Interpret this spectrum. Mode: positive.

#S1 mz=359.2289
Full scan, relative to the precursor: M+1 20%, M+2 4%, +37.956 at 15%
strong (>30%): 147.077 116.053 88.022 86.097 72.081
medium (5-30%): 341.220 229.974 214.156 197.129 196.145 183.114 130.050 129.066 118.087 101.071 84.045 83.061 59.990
Ion C16H31N4O5+, likely [M+H]+ of C16H30N4O5; structure open. Eluted at 187 s. CE 35.
Fragment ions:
- 341.220 C16H29N4O4+ (loss of H2O)
- 214.156 C10H20N3O2+
- 197.129 C10H17N2O2+
- 196.145 C10H18N3O+
- 183.114 C9H15N2O2+
- 147.077 C5H11N2O3+
- 130.050 C5H8NO3+
- 129.066 C5H9N2O2+
- 118.087 C5H12NO2+
- 101.071 C4H9N2O+
- 86.097 C5H12N+
- 84.045 C4H6NO+
- 83.061 C4H7N2+
- 72.081 C4H10N+

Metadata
Sample origin: Vibrio cholerae
Mass spectrometer: Thermo Fusion Orbitrap
Material: bacterial cells
Strain: N16961 background
Method: hilic pos
Title: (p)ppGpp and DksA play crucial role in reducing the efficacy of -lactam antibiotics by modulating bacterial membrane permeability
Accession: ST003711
